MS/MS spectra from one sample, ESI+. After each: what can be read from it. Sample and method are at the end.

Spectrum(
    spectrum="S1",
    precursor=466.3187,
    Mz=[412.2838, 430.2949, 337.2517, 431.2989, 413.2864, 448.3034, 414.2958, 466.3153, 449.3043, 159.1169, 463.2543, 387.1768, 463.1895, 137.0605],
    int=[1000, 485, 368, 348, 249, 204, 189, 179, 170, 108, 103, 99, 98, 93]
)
Tentatively glycocholic acid, CC(CCC(=O)NCC(=O)O)C1CCC2C3C(O)CC4CC(O)CCC4(C)C3CC(O)C12C or a related isomer (C26H43NO6, [M+H]+). Observed at 3.1 min.
Ranked candidates for C26H43NO6 [M+H]+: glycocholic acid, CC(CCC(=O)NCC(=O)O)C1CCC2C3C(O)CC4CC(O)CCC4(C)C3CC(O)C12C (0.10) | glycohyocholic acid, CC(CCC(=O)NCC(=O)O)C1CCC2C3C(O)C(O)C4CC(O)CCC4(C)C3CCC12C (0.08) | CC(CCC(=O)NCC(=O)O)C1CCC2C3(O)CCC4CC(O)CCC4(C)C3CC(O)C12C (0.05) | CC(CCC(=O)NCC(=O)O)C1CCC2C3CC(O)C4(O)CC(O)CCC4(C)C3CCC12C (0.04) | none of these (0.73)

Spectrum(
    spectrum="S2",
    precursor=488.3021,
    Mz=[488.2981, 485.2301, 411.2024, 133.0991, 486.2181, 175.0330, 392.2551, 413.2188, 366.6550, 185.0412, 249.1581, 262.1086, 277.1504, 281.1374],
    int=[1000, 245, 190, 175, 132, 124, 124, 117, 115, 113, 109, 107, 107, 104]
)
Best ion formula, uncertain: C26H43NNaO6+. A better scan would help confirm this. Observed at 3.2 min.

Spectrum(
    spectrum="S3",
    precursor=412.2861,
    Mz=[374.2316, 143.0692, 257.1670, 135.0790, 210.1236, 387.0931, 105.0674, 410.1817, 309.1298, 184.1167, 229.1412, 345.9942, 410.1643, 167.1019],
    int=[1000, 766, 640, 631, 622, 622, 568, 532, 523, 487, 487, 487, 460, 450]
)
Best ion formula, uncertain: C24H39NNaO3+. This ion alone may not settle the call. Some main peaks are unassigned, so the spectrum may be mixed. Observed at 3.3 min.

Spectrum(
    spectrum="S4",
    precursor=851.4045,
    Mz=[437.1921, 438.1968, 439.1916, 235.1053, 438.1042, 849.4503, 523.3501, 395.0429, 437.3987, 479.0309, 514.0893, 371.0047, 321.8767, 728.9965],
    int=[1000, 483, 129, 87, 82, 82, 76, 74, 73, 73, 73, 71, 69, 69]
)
Best ion formula, uncertain: C48H60NaO12+. A better scan would help confirm this. Observed at 4.5 min.
Ranked candidates for C24H30O6 [2M+Na]+: Eplerenone, COC(=O)C1CC2=CC(=O)CCC2(C)C23OC2CC2(C)C(CCC24CCC(=O)O4)C13 (0.30) | none of these (0.70)

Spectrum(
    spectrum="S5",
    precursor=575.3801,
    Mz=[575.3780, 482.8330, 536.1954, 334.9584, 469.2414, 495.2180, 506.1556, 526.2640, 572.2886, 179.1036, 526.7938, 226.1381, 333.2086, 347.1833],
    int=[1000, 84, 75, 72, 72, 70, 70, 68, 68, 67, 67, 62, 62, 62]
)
Best ion formula, uncertain: C28H56NaO10+. This ion alone may not settle the call. Observed at 6.0 min.

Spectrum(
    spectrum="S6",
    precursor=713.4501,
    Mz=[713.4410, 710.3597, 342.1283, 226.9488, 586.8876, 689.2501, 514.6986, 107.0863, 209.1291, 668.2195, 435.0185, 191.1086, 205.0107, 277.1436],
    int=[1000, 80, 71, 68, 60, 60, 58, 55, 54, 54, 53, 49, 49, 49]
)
Best ion formula, uncertain: C36H66NaO12+. This ion alone may not settle the call. Observed at 6.1 min.

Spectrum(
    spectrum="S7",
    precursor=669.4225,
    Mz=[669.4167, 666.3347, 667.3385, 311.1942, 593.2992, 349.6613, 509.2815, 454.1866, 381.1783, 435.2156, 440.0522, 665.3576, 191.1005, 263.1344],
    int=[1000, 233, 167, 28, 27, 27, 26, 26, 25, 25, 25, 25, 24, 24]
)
Best ion formula, uncertain: C34H62NaO11+. This ion alone may not settle the call. Observed at 6.1 min.

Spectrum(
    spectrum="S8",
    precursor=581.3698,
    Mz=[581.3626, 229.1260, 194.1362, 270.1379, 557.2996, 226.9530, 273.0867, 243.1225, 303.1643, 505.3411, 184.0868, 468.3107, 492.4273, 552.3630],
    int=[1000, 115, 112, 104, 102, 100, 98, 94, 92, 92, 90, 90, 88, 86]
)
Composition C30H54NaO9+; not identified further. This ion alone may not settle the call. Observed at 6.1 min.

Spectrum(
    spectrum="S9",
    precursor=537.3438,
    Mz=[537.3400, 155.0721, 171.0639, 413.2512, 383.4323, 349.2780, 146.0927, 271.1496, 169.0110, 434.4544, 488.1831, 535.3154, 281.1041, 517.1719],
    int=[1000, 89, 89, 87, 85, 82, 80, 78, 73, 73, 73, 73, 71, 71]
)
Best ion formula, uncertain: C28H50NaO8+. This ion alone may not settle the call. Observed at 6.2 min.

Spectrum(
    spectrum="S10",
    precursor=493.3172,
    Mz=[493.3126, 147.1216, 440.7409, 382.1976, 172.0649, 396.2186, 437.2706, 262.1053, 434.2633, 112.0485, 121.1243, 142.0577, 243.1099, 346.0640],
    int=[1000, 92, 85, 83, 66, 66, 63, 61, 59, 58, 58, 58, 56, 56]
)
Best ion formula, uncertain: C26H46NaO7+. This ion alone may not settle the call. Observed at 6.2 min.

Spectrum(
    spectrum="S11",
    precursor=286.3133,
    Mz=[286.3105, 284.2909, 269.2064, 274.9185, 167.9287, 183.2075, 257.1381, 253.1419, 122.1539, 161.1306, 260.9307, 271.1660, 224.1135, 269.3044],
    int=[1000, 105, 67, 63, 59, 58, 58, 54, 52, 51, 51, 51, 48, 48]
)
Best ion formula, uncertain: C18H40NO+. A better scan would help confirm this. Observed at 6.5 min.

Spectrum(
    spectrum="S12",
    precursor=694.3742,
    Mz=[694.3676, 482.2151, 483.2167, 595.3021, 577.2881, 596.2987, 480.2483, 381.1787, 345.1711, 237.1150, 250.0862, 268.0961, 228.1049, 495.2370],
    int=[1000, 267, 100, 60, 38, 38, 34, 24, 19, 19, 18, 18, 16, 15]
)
Best ion formula, uncertain: C36H53N3NaO9+. A better scan would help confirm this. Observed at 6.8 min.
Ranked candidates for C36H53N3O9 [M+Na]+: palmyramide A, CCCC1OC(=O)C(C(C)C)N=C(O)C(C(C)C)N(C)C(=O)C2CCCN2C(=O)C(Cc2ccccc2)OC(=O)C(C)OC(=O)C1(C)C (0.20) | none of these (0.80)

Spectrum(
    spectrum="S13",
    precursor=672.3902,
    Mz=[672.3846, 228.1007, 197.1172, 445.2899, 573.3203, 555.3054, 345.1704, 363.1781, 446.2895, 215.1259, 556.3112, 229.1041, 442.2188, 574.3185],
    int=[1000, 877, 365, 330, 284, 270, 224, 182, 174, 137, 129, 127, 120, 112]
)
Peaks explained: 573.3203 C31H45N2O8+, 555.3054 C31H43N2O7+, 345.1704 C20H25O5+, 228.1007 C14H14NO2+, 197.1172 C11H17O3+. [M+H]+ of C36H53N3O9; probably palmyramide A, CCCC1OC(=O)C(C(C)C)N=C(O)C(C(C)C)N(C)C(=O)C2CCCN2C(=O)C(Cc2ccccc2)OC(=O)C(C)OC(=O)C1(C)C or a near isomer. Observed at 6.8 min.
Ranked candidates for C36H53N3O9 [M+H]+: palmyramide A, CCCC1OC(=O)C(C(C)C)N=C(O)C(C(C)C)N(C)C(=O)C2CCCN2C(=O)C(Cc2ccccc2)OC(=O)C(C)OC(=O)C1(C)C (0.36) | none of these (0.64)

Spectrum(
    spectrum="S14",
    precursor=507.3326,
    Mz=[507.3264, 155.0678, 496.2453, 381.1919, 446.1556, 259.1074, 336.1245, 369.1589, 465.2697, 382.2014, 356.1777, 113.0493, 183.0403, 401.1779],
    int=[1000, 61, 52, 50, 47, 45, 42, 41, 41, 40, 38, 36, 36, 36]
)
Composition C27H48NaO7+; not identified further. This ion alone may not settle the call. Observed at 6.9 min.

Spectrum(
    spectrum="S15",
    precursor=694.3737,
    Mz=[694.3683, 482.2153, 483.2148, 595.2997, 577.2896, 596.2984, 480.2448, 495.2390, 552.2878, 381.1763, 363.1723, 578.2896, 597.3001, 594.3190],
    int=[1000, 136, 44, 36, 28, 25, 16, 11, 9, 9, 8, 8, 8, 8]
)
Likely palmyramide A, CCCC1OC(=O)C(C(C)C)N=C(O)C(C(C)C)N(C)C(=O)C2CCCN2C(=O)C(Cc2ccccc2)OC(=O)C(C)OC(=O)C1(C)C (C36H53N3O9, [M+Na]+). Observed at 7.3 min.
Ranked candidates for C36H53N3O9 [M+Na]+: palmyramide A, CCCC1OC(=O)C(C(C)C)N=C(O)C(C(C)C)N(C)C(=O)C2CCCN2C(=O)C(Cc2ccccc2)OC(=O)C(C)OC(=O)C1(C)C (0.72) | none of these (0.28)

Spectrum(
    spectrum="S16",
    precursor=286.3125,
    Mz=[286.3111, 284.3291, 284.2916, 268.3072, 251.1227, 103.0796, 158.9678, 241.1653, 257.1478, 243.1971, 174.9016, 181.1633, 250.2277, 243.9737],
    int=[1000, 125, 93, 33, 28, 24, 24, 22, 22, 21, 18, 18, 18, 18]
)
Composition C18H40NO+; not identified further. A better scan would help confirm this. Observed at 7.6 min.

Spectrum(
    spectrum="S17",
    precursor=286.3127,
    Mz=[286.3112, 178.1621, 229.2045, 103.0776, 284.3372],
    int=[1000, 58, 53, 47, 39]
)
Best ion formula, uncertain: C18H40NO+. A better scan would help confirm this. Observed at 8.1 min.

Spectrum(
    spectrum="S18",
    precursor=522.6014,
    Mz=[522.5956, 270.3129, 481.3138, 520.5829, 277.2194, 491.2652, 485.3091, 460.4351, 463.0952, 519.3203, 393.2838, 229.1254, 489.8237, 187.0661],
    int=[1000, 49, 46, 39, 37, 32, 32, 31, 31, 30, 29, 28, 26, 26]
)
Best ion formula, uncertain: C36H76N+. A better scan would help confirm this. Observed at 8.4 min.

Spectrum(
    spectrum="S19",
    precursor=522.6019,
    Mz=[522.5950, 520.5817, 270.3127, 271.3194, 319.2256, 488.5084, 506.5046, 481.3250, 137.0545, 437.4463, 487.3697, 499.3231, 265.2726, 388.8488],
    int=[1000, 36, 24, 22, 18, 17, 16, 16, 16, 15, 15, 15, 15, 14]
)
Best ion formula, uncertain: C36H76N+. A better scan would help confirm this. Observed at 9.0 min.

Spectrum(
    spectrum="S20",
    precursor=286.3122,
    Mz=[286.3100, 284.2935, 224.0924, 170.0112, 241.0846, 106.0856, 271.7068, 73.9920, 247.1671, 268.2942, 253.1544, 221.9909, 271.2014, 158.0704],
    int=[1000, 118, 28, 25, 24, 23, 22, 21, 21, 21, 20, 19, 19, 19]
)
Composition C18H40NO+; not identified further. A better scan would help confirm this. Observed at 9.1 min.

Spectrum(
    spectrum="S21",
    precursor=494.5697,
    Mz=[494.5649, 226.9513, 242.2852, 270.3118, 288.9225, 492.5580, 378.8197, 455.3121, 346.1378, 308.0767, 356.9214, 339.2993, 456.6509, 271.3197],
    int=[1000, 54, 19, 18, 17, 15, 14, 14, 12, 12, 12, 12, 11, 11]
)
Best ion formula, uncertain: C34H72N+. A better scan would help confirm this. Observed at 9.3 min.

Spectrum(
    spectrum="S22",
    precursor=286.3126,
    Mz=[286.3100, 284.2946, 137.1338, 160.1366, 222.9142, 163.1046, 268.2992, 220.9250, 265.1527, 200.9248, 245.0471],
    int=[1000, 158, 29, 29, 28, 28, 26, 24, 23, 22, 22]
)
Composition C18H40NO+; not identified further. A better scan would help confirm this. Observed at 9.6 min.

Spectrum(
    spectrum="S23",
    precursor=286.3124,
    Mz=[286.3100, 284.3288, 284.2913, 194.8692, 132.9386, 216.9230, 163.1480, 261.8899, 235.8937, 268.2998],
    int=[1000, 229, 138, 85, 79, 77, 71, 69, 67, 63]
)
Best ion formula, uncertain: C18H40NO+. A better scan would help confirm this. Observed at 10.2 min.

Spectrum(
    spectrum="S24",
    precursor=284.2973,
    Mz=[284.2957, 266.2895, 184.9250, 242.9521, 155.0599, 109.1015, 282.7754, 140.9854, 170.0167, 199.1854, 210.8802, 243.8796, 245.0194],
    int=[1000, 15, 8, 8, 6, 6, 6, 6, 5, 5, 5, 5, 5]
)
Best ion formula, uncertain: C18H38NO+. A better scan would help confirm this. Observed at 10.4 min.

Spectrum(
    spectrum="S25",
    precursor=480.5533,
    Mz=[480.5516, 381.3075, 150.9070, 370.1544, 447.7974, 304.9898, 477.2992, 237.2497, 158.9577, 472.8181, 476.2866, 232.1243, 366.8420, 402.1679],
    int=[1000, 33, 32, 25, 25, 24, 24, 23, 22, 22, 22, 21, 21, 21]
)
Best ion formula, uncertain: C33H70N+. A better scan would help confirm this. Observed at 10.5 min.

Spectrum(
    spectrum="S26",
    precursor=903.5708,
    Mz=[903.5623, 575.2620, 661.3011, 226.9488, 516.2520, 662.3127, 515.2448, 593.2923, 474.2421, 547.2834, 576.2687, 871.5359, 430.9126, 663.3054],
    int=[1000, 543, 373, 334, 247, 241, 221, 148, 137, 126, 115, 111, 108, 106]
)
Tentatively C=Cc1c(C)c2cc3nc(c4c5nc(cc6[nH]c(cc1[nH]2)c(C)c6CC)C(C)=C5C(=O)OC4(O)C(=O)OC)C(CCC(=O)OCC=C(C)CCCC(C)CCCC(C)CCCC(C)C)C3C or a related isomer (C55H74N4O7, [M+H]+). A better scan would help confirm this. Observed at 10.5 min.
Ranked candidates for C55H74N4O7 [M+H]+: C=Cc1c(C)c2cc3nc(c4c5nc(cc6[nH]c(cc1[nH]2)c(C)c6CC)C(C)=C5C(=O)OC4(O)C(=O)OC)C(CCC(=O)OCC=C(C)CCCC(C)CCCC(C)CCCC(C)C)C3C (0.57) | none of these (0.43)

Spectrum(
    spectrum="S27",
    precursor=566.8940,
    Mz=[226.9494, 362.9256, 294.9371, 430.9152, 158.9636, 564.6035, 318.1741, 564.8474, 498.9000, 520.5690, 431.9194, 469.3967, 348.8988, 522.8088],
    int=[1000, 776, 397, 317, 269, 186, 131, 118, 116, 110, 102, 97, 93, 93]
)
Likely inorganic or metal-containing ion. A better scan would help confirm this. Observed at 10.5 min.

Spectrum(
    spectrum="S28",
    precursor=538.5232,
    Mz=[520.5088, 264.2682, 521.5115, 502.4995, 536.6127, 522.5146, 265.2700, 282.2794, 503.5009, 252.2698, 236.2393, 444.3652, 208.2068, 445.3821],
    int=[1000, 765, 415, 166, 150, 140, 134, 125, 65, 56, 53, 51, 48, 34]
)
Tentatively the lipid Cer 34:1;O2 (C34H67NO3, [M+H]+). Observed at 10.7 min.

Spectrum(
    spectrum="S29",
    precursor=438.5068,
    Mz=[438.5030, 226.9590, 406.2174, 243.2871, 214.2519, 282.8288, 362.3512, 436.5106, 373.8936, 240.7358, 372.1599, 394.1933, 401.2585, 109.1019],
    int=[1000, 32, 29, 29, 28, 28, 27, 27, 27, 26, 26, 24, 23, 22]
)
Best ion formula, uncertain: C30H64N+. A better scan would help confirm this. Observed at 10.7 min.

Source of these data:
Source: Cyanobacteria
Mass spectrometer: maXis
Preparation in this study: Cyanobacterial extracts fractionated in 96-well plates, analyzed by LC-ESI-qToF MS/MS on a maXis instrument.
Method: LC-ESI-qToF MS/MS, maXis
Project: Cyanobacteria
